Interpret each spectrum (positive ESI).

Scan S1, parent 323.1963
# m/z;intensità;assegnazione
55.055;9.5;C4H7+
70.066;14.4;C4H8N+
72.081;8.8;C4H10N+
83.050;3.1;C5H7O+
83.086;8.4;C6H11+
84.081;22.6;C5H10N+
86.097;19.0;C5H12N+
101.060;6.8;C5H9O2+
103.039;3.7;C4H7O3+
107.049;4.3;C7H7O+
110.072;3.0;
116.071;3.4;C5H10NO2+
120.081;4.8;C8H10N+
122.060;3.1;C7H8NO+
124.076;3.2;C7H10NO+ (C10H17NO3 lost)
126.092;12.8;C7H12NO+ (C10H15NO3 lost)
128.071;3.2;C6H10NO2+ (C11H17NO2 lost)
129.102;4.7;C6H13N2O+ (C11H14O3 lost)
130.087;5.6;C6H12NO2+ (C11H15NO2 lost)
136.075;3.8;C8H10NO+ (C9H17NO3 lost)
138.091;14.0;C8H12NO+ (C9H15NO3 lost)
144.102;6.9;C7H14NO2+ (C10H13NO2 lost)
148.076;3.5;C9H10NO+ (C8H17NO3 lost)
148.112;7.7;C10H14N+ (C7H13NO4 lost)
150.055;4.8;C8H8NO2+ (C9H19NO2 lost)
166.086;39.4;C9H12NO2+ (C8H15NO2 lost)
175.122;2.7;
177.138;2.7;C11H17N2+ (C6H10O4 lost)
180.066;2.9;C9H10NO3+ (C8H17NO lost)
180.102;5.4;C10H14NO2+ (C7H13NO2 lost)
198.113;18.9;C10H16NO3+ (C7H11NO lost)
205.133;2.6;C12H17N2O+ (C5H10O3 lost)
208.133;2.6;
223.144;14.0;C12H19N2O2+ (C5H8O2 lost)
305.149;3.4;
323.196;100.0;C17H27N2O4+ (precursor)
Assignment: Tentative composition C17H27N2O4+. It comes off at 152 s.

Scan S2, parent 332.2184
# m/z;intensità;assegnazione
60.045;5.8;C2H6NO+
84.081;4.0;C5H10N+
86.097;38.1;C5H12N+
87.056;7.3;C3H7N2O+
132.102;6.0;C6H14NO2+
173.129;100.0;C8H17N2O2+ (C7H13NO3 lost)
201.124;20.9;C9H17N2O3+ (C6H13NO2 lost)
Assignment: [M+H]+ of C15H29N3O5; a weak lead is Ser-Ile-Leu, CCC(C)C(NC(=O)C(N)CO)C(=O)NC(CC(C)C)C(=O)O or something close to it. Class: Carboxylic acids and derivatives. It comes off at 152 s.
Candidates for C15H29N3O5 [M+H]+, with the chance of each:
  Ser-Ile-Ile, CCC(C)C(NC(=O)C(NC(=O)C(N)CO)C(C)CC)C(=O)O (16%)
  Ser-Ile-Leu, CCC(C)C(NC(=O)C(N)CO)C(=O)NC(CC(C)C)C(=O)O (10%)
  Ser-Leu-Leu, CC(C)CC(NC(=O)C(CC(C)C)NC(=O)C(N)CO)C(=O)O (4%)
  Ser-Leu-Ile, CCC(C)C(NC(=O)C(CC(C)C)NC(=O)C(N)CO)C(=O)O (4%)
  other (66%)

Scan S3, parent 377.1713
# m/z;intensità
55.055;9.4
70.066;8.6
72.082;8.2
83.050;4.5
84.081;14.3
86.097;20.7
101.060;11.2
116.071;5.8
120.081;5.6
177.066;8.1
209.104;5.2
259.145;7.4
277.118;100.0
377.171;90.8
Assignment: Ranked ion formulas (unconfirmed): C19H25N2O6+ (score 0.22, explains 80%). Low-mass fragments fit 120.081 C8H10N+, 116.071 C5H10NO2+, 101.060 C5H9O2+, 86.097 C5H12N+, 84.081 C5H10N+, 72.082 C4H10N+. Possible markers: 86.097 (leucine or isoleucine immonium). It comes off at 152 s.

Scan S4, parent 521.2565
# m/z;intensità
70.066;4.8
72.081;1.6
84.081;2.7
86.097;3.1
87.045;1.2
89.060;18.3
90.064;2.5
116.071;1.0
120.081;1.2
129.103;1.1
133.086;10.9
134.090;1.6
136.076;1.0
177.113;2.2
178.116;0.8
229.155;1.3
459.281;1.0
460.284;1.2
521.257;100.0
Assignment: Low-mass fragments fit 136.076 C8H10NO+, 133.086 C6H13O3+, 129.103 C6H13N2O+, 120.081 C8H10N+, 116.071 C5H10NO2+, 89.060 C4H9O2+, 87.045 C4H7O2+, 86.097 C5H12N+, 84.081 C5H10N+, 72.081 C4H10N+, 70.066 C4H8N+. Possible markers: 133.086 (polyethylene glycol unit), 89.060 (polyethylene glycol unit), 86.097 (leucine or isoleucine immonium). It comes off at 153 s.

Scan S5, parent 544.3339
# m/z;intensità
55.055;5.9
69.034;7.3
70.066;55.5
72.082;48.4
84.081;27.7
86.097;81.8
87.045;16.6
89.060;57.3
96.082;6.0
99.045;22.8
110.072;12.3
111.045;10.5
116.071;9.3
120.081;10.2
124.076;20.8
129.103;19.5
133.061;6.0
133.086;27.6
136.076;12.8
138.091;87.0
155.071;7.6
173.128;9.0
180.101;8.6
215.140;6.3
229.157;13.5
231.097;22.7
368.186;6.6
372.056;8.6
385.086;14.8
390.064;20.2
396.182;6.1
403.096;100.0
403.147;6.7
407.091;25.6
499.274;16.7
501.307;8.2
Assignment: Low-mass fragments fit 155.071 C8H11O3+, 138.091 C8H12NO+, 136.076 C8H10NO+, 133.086 C6H13O3+, 129.103 C6H13N2O+, 124.076 C7H10NO+, 120.081 C8H10N+, 116.071 C5H10NO2+, 111.045 C6H7O2+, 110.072 C5H8N3+, 99.045 C5H7O2+, 89.060 C4H9O2+, 86.097 C5H12N+, 84.081 C5H10N+, 72.082 C4H10N+, 70.066 C4H8N+. Possible markers: 133.086 (polyethylene glycol unit), 89.060 (polyethylene glycol unit), 86.097 (leucine or isoleucine immonium). It comes off at 153 s.

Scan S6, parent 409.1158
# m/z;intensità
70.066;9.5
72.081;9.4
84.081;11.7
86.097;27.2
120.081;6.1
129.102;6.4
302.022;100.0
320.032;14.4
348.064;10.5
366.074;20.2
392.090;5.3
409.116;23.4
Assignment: Tentative composition C19H22ClN2O6+. A better scan would help confirm this. It comes off at 153 s.

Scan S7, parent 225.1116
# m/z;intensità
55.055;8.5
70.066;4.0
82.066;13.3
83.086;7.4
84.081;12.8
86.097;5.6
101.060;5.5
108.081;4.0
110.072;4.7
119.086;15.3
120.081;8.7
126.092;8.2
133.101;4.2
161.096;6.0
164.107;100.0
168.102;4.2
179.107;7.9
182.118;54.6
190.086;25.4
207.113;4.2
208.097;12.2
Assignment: Low-mass fragments fit 164.107 C10H14NO+, 120.081 C8H10N+, 119.086 C9H11+, 101.060 C5H9O2+, 86.097 C5H12N+, 84.081 C5H10N+, 83.086 C6H11+, 82.066 C5H8N+. It comes off at 154 s.

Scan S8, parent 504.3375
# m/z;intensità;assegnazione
87.045;6.7;C4H7O2+
89.060;100.0;C4H9O2+
133.086;67.4;C6H13O3+
177.112;21.2;C8H17O4+
221.139;4.2;C10H21O5+
459.281;12.3;C20H43O11+ (C2H7N lost)
504.338;4.9;C22H50NO11+ (precursor)
Assignment: Tentatively CCOCCOCCOCCOCCOCCOCCOCCOCCOCCOCCO (C22H46O11, [M+NH4]+). It comes off at 154 s.
Candidates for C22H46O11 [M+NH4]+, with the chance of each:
  CCOCCOCCOCCOCCOCCOCCOCCOCCOCCOCCO (64%)
  OCCOCCOCCOCCOCCCCOCCOCCOCCOCCOCCO (3%)
  other (33%)

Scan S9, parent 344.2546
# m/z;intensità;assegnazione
70.066;6.3;C4H8N+
72.082;30.9;C4H10N+
84.081;10.7;C5H10N+
86.097;100.0;C5H12N+
129.103;4.3;C6H13N2O+
185.165;48.9;C10H21N2O+ (C7H13NO3 lost)
199.180;11.8;C11H23N2O+ (C6H11NO3 lost)
213.160;16.1;C11H21N2O2+ (C6H13NO2 lost)
231.171;4.2;C11H23N2O3+ (C6H11NO lost)
Assignment: [M+H]+ of C17H33N3O4; a weak lead is Val-Leu-Ile, CCC(C)C(NC(=O)C(CC(C)C)NC(=O)C(N)C(C)C)C(=O)O or something close to it. Class: Polypeptides. It comes off at 157 s.
Candidates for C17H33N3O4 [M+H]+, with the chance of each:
  Val-Ile-Ile, CCC(C)C(NC(=O)C(NC(=O)C(N)C(C)C)C(C)CC)C(=O)O (6%)
  Val-Ile-Leu, CCC(C)C(NC(=O)C(N)C(C)C)C(=O)NC(CC(C)C)C(=O)O (4%)
  Val-Leu-Ile, CCC(C)C(NC(=O)C(CC(C)C)NC(=O)C(N)C(C)C)C(=O)O (3%)
  other (87%)

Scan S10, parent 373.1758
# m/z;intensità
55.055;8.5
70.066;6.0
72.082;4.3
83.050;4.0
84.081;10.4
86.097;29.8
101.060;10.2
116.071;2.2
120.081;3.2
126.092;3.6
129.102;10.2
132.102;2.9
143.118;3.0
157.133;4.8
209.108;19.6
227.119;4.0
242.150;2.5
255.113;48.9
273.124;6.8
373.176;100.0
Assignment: Ranked ion formulas (unconfirmed): C20H25N2O5+ (score 0.66, explains 88%). If right, neutral C20H24N2O5, [M+H]+. Assuming C20H25N2O5+: fragments: 273.124 C15H17N2O3+, 255.113 C15H15N2O2+, 227.119 C14H15N2O+, 209.108 C14H13N2+, 157.133 C8H17N2O+, 143.118 C7H15N2O+, 132.102 C6H14NO2+, 129.102 C6H13N2O+, 126.092 C7H12NO+, 120.081 C8H10N+, 116.071 C5H10NO2+, 101.060 C5H9O2+, 86.097 C5H12N+, 84.081 C5H10N+, 83.050 C5H7O+, 72.082 C4H10N+, 70.066 C4H8N+, 55.055 C4H7+. It comes off at 157 s.

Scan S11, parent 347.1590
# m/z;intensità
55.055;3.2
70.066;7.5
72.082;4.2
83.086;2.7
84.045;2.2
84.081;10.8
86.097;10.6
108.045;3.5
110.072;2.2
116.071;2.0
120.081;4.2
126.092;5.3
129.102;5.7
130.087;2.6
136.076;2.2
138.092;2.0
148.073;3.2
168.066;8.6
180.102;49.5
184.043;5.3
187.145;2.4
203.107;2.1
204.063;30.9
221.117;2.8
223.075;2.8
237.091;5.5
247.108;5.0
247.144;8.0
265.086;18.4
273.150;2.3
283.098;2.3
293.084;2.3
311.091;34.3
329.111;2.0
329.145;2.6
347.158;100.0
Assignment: Low-mass fragments fit 168.066 C8H10NO3+, 130.087 C6H12NO2+, 129.102 C6H13N2O+, 126.092 C7H12NO+, 120.081 C8H10N+, 108.045 C6H6NO+, 86.097 C5H12N+, 84.081 C5H10N+, 72.082 C4H10N+, 70.066 C4H8N+. Possible markers: 86.097 (leucine or isoleucine immonium), 84.081 (lysine or pipecolate immonium), 70.066 (proline immonium). It comes off at 157 s.

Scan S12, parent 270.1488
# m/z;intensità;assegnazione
55.055;10.2;C4H7+
83.050;3.8;C5H7O+ (C12H13NO lost)
84.081;3.6;C5H10N+ (C12H10O2 lost)
86.097;2.7;C5H12N+ (C12H8O2 lost)
101.060;13.3;C5H9O2+ (C12H11N lost)
170.097;55.0;C12H12N+ (C5H8O2 lost)
224.107;4.4;C15H14NO+ (C2H6O lost)
270.149;100.0;C17H20NO2+ (precursor)
Assignment: Likely formula C17H20NO2 ([M]+, ion C17H20NO2+). It comes off at 158 s.
Candidates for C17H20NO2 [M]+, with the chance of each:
  O=C(O)CCCC[n+]1ccc(Cc2ccccc2)cc1 (in silico) (9%)
  O=C(O)CCCC[n+]1cccc(Cc2ccccc2)c1 (in silico) (8%)
  other (83%)

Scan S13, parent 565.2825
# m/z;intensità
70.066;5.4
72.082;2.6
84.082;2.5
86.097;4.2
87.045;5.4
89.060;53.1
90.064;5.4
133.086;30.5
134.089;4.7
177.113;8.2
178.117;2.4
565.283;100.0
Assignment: Low-mass fragments fit 133.086 C6H13O3+, 89.060 C4H9O2+, 87.045 C4H7O2+, 86.097 C5H12N+, 70.066 C4H8N+. Possible markers: 133.086 (polyethylene glycol unit), 89.060 (polyethylene glycol unit). It comes off at 158 s.

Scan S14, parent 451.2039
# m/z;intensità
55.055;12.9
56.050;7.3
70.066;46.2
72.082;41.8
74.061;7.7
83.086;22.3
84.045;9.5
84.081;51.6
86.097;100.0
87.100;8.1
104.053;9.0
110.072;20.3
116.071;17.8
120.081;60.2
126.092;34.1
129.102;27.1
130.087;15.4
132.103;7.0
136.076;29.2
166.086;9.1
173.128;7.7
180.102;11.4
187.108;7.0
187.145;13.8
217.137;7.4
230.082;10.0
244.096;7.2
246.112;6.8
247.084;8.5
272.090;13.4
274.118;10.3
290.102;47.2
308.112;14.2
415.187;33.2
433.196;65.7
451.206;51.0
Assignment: Low-mass fragments fit 132.103 C6H14NO2+, 130.087 C6H12NO2+, 129.102 C6H13N2O+, 126.092 C7H12NO+, 120.081 C8H10N+, 116.071 C5H10NO2+, 110.072 C5H8N3+, 86.097 C5H12N+, 84.081 C5H10N+, 84.045 C4H6NO+, 83.086 C6H11+, 74.061 C3H8NO+, 72.082 C4H10N+, 70.066 C4H8N+, 56.050 C3H6N+. Possible markers: 120.081 (phenylalanine immonium), 110.072 (histidine immonium), 86.097 (leucine or isoleucine immonium). It comes off at 159 s.

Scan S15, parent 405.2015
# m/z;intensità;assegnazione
55.055;6.2;C4H7+
68.015;1.3;
69.035;1.6;
70.066;16.8;C4H8N+
72.081;6.2;C4H10N+
74.061;1.5;C3H8NO+
81.034;1.7;C5H5O+
83.049;1.7;C5H7O+
83.086;2.7;C6H11+
84.045;2.7;C4H6NO+
84.081;16.3;C5H10N+
86.097;18.9;C5H12N+
101.061;3.8;C5H9O2+
102.055;2.0;C4H8NO2+
110.072;4.8;
116.071;3.7;C5H10NO2+
120.081;7.6;C8H10N+
126.092;4.2;C7H12NO+
129.103;4.2;C6H13N2O+
130.086;3.1;C6H12NO2+
132.102;1.8;C6H14NO2+
133.065;7.1;C9H9O+
136.076;3.1;C8H10NO+
141.066;2.0;C6H9N2O2+
154.066;1.6;C11H8N+
159.092;2.0;C10H11N2+
168.102;2.2;C9H14NO2+
180.102;9.9;C10H14NO2+
184.817;1.6;
235.106;1.9;
271.096;2.7;
287.139;31.5;C16H19N2O3+ (C5H10O3 lost)
305.150;8.2;C16H21N2O4+ (C5H8O2 lost)
405.202;100.0;C21H29N2O6+ (precursor)
Assignment: Tentative composition C21H29N2O6+. A better scan would help confirm this. It comes off at 159 s.

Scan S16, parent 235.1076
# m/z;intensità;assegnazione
147.092;10.6;C9H11N2+ (C3H4O3 lost)
161.108;3.6;C10H13N2+ (C2H2O3 lost)
173.071;3.2;C10H9N2O+ (C2H6O2 lost)
189.102;12.2;C11H13N2O+ (CH2O2 lost)
191.082;52.1;C10H11N2O2+ (C2H4O lost)
217.097;75.6;C12H13N2O2+ (H2O lost)
235.108;100.0;C12H15N2O3+ (precursor)
Assignment: Tentatively 4-(2-hydroxyethyl)-6,7-dimethyl-1H-quinoxaline-2,3-dione, Cc1cc2[nH]c(=O)c(=O)n(CCO)c2cc1C (C12H14N2O3, [M+H]+). It comes off at 160 s.
Candidates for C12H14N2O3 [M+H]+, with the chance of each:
  4-(2-hydroxyethyl)-6,7-dimethyl-1H-quinoxaline-2,3-dione, Cc1cc2[nH]c(=O)c(=O)n(CCO)c2cc1C (56%)
  other (44%)

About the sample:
Organism or sample type: Homo sapiens
Instrument: Q Exactive
Clinical group: rheumatoid arthritis
Treatment: anti-inflammatory diet
Extract: methanol-water (1:1)
Material: feces
Time: visit T2
Method: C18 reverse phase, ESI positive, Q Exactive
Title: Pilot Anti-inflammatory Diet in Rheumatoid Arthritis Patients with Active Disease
